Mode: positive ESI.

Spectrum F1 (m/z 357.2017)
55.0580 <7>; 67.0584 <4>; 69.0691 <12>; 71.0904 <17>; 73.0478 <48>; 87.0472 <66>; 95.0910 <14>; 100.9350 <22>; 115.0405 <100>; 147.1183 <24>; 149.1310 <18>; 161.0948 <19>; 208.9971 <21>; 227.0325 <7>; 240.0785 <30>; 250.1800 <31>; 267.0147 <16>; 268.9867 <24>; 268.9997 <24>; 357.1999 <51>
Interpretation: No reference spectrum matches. No confident formula. Small ions: 147.1183 C11H15+, 69.0691 C5H9+. Elutes at 1561 s.

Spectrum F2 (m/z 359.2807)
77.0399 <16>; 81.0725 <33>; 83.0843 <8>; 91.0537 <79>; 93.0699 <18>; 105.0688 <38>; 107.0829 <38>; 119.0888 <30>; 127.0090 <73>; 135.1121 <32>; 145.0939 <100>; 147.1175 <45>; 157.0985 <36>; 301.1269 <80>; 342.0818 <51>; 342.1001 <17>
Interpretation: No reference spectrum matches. No confident formula. Small ions: 147.1175 C11H15+, 135.1121 C5H15N2O2+, 93.0699 C7H9+, 77.0399 C6H5+. Elutes at 1596 s.

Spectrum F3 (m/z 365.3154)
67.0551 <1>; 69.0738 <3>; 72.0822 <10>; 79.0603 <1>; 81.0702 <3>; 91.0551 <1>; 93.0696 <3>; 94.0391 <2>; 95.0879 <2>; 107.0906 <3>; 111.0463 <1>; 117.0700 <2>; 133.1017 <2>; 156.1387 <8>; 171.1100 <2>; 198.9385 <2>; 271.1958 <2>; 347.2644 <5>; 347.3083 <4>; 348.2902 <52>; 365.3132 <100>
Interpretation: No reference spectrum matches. Ranked ion formulas (unconfirmed): C22H41N2O2+ (52% of fragment height). The first would be C22H40N2O2 as [M+H]+. Assuming C22H41N2O2+: main product ions: 348.2902 C22H38NO2+, 347.3083 C22H39N2O+, 156.1387 C9H18NO+, 117.0700 C9H9+, 93.0696 C7H9+, 81.0702 C6H9+. Precursor loses NH3 to 348.2902. Elutes at 1581 s.

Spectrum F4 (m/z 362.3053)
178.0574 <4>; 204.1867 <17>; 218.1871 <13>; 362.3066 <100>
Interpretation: The ion is C23H40NO2+. Elutes at 1569 s.

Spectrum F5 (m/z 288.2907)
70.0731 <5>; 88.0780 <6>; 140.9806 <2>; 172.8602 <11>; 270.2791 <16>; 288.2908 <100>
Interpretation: Best ion formula, uncertain: C17H38NO2+. Elutes at 1619 s.

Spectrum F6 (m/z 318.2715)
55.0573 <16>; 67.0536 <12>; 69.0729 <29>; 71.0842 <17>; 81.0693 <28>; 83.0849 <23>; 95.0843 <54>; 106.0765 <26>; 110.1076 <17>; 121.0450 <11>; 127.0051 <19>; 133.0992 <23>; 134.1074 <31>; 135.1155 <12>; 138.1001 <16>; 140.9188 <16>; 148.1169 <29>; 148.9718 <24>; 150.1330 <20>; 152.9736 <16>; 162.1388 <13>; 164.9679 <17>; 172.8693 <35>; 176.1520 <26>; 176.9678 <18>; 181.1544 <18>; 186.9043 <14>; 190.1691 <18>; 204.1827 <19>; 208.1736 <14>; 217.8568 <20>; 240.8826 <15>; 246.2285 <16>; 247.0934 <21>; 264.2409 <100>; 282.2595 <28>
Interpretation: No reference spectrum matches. No confident formula. Precursor loses 3 H2O to 264.2409. Small ions: 83.0849 C6H11+. Elutes at 1589 s.

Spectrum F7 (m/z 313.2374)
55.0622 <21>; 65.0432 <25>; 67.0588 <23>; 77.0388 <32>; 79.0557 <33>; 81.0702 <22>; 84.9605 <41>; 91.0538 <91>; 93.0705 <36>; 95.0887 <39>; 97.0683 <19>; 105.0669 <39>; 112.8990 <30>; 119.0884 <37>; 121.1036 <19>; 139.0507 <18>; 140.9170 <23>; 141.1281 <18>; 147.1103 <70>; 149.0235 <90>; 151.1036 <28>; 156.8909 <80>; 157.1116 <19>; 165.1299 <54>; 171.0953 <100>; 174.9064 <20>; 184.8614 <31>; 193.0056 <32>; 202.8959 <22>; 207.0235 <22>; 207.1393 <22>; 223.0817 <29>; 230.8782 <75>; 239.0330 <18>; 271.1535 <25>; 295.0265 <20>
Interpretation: Best ion formula, uncertain: C18H33O4+. Some main peaks are unassigned, so the spectrum may be mixed. Elutes at 1620 s.

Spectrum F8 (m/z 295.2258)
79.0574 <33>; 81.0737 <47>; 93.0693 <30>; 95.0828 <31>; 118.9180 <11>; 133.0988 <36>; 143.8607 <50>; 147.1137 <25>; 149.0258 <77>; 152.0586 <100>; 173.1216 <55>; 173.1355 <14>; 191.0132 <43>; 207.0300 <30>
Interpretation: Best ion formula, uncertain: C18H31O3+. Another ion of the same compound would help confirm this. Some main peaks are unassigned, so the spectrum may be mixed. Elutes at 1634 s.

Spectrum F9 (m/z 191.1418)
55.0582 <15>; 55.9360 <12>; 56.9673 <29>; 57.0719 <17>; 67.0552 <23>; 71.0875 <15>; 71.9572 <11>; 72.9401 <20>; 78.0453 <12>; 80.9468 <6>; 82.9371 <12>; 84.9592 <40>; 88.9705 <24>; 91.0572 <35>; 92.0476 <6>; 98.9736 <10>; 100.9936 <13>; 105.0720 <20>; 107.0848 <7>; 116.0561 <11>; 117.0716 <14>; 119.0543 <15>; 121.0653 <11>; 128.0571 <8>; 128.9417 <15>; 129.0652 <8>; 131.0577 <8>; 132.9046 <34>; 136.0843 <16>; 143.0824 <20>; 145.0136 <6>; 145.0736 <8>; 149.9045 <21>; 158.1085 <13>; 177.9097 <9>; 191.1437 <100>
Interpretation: Best ion formula, uncertain: C13H19O+. The call may need more than this one scan. Some main peaks are unassigned, so the spectrum may be mixed. Elutes at 1600 s.

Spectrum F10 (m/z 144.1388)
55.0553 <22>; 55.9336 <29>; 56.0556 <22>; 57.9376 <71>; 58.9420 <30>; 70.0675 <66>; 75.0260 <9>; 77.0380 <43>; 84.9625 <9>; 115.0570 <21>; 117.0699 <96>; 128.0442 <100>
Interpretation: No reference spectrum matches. No confident formula. Small ions: 55.0553 C4H7+. Elutes at 1604 s.

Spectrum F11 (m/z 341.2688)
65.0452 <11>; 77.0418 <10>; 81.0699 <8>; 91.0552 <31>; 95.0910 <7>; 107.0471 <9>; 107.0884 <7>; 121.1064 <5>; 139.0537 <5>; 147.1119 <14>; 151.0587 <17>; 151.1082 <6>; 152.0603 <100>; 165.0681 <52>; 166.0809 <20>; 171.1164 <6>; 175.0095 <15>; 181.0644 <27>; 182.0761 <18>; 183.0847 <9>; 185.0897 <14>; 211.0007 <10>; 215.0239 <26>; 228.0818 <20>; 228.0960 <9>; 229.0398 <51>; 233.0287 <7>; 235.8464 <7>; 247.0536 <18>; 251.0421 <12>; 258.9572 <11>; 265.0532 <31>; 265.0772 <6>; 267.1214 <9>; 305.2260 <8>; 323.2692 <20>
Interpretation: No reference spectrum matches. No confident formula. Small ions: 91.0552 C7H7+, 81.0699 C6H9+. Possible markers: 91.0552 (benzyl or tropylium). Elutes at 1557 s.

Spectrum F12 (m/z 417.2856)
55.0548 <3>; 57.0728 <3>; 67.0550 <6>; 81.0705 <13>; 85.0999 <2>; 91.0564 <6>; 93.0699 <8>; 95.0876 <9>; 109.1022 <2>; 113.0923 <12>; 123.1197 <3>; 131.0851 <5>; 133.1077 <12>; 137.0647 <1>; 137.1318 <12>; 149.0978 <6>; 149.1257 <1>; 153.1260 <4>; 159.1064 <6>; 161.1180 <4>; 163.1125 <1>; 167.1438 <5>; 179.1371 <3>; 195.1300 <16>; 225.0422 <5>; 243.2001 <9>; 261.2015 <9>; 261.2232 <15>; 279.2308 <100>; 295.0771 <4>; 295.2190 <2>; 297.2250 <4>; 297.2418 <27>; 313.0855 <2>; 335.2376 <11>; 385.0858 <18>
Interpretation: Best ion formula, uncertain: C22H41O7+. (p = 0.85). Elutes at 1565 s.
Peak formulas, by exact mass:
  297.2418 = C18H33O3+
  279.2308 = C18H31O2+
  167.1438 = C11H19O+
  161.1180 = C8H17O3+
  137.1318 = C10H17+
  131.0851 = C10H11+
  93.0699 = C7H9+
  81.0705 = C6H9+
  67.0550 = C5H7+
Candidates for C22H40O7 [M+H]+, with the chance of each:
  Agaric Acid, CCCCCCCCCCCCCCCCC(C(=O)O)C(O)(CC(=O)O)C(=O)O: 24%
  something else: 76%

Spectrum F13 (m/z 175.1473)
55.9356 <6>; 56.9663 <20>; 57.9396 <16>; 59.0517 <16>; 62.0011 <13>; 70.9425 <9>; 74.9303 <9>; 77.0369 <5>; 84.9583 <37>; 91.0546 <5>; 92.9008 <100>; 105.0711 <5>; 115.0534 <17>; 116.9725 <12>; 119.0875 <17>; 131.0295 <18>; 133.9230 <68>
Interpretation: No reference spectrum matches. No confident formula. Small ions: 91.0546 C7H7+. Elutes at 1584 s.

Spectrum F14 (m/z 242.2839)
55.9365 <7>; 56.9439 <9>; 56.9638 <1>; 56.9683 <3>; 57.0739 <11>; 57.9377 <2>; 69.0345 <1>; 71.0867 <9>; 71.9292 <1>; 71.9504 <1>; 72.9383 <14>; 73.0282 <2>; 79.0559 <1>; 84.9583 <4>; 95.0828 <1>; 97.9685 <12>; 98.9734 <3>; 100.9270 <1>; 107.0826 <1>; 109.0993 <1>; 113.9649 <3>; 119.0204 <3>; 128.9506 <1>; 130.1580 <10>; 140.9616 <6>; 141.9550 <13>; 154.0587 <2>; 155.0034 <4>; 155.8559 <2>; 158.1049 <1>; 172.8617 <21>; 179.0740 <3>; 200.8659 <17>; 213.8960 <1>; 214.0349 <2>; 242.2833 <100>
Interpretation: The ion is C16H36N+. Elutes at 1575 s.

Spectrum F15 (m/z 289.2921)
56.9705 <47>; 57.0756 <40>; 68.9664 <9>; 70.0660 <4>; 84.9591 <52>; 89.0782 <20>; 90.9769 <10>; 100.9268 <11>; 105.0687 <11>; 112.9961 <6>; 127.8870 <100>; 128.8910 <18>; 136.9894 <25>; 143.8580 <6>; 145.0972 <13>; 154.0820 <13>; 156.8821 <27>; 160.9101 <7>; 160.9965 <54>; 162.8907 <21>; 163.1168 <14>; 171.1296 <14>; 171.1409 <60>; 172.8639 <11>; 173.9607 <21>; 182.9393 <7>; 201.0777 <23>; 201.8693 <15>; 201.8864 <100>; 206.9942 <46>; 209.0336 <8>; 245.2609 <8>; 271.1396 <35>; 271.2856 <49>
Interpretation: Best ion formula, uncertain: C17H38NO2+. The selected precursor is its M+1 isotope peak. Elutes at 1620 s.

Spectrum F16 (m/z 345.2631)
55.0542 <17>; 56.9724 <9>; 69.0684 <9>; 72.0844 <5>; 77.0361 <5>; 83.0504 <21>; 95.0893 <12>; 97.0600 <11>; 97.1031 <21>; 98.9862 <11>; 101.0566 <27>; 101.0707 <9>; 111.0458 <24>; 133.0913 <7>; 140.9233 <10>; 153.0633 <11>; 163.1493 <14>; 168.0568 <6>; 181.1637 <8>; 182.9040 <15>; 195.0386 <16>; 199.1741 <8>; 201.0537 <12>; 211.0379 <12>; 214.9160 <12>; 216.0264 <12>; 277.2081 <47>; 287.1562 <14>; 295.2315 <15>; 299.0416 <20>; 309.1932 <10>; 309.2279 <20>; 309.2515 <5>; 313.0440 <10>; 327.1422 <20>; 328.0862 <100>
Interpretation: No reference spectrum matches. No confident formula. Small ions: 163.1493 C12H19+, 101.0707 C4H9N2O+, 83.0504 C5H7O+, 55.0542 C4H7+. Elutes at 1608 s.

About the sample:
Source given for the study: vinegar
MS platform: Agilent 5977B,  TripleTOF5600
Sample: material: commercial vinegar
Project: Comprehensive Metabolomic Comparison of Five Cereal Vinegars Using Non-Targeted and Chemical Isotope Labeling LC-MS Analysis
